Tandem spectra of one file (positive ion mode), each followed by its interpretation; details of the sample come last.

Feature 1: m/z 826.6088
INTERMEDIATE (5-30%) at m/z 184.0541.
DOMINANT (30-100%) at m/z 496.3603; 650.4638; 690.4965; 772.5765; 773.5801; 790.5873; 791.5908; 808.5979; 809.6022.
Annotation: Precursor loses H2O to 808.5979, 2 H2O to 790.5873, 3 H2O to 772.5765. Eluted at 299 s.

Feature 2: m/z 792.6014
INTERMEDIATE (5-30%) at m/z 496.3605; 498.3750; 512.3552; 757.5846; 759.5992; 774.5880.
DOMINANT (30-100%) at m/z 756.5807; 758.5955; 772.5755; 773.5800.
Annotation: Precursor loses H2O to 774.5880, 2 H2O to 756.5807. Eluted at 359 s.

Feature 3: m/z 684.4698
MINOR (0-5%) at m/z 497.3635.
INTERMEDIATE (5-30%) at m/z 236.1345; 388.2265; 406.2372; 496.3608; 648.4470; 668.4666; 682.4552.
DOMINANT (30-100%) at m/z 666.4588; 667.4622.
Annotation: Precursor loses H2O to 666.4588. Eluted at 284 s.

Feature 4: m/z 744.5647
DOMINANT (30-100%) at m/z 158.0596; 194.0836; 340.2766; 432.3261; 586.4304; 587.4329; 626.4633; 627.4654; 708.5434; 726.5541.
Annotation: Precursor loses H2O to 726.5541, 2 H2O to 708.5434. Eluted at 351 s.

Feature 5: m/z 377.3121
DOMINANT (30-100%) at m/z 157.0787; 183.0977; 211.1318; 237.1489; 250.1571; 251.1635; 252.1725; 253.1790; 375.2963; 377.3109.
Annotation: No annotation. Eluted at 371 s.

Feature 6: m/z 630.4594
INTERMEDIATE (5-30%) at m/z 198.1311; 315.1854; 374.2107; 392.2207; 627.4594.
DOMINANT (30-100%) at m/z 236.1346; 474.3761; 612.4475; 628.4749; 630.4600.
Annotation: Precursor loses H2O to 612.4475. Eluted at 337 s.

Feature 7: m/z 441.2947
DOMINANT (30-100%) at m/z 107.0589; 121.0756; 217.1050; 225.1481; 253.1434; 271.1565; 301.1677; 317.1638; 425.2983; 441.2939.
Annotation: By mass alone: 121.0756 C7H9N2+. Eluted at 333 s.

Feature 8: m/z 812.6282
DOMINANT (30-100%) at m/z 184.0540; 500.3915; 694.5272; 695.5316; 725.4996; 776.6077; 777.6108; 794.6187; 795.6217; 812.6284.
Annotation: Precursor loses H2O to 794.6187, 2 H2O to 776.6077. Eluted at 360 s.

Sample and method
Sample origin: Suillellus amygdalinus
Mass spectrometer: impact HD
Setting: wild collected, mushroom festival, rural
Material: mushroom fruiting body tissue
Extract: methanol
Title: Mount Pisgah Mushrooms 2019 Samples
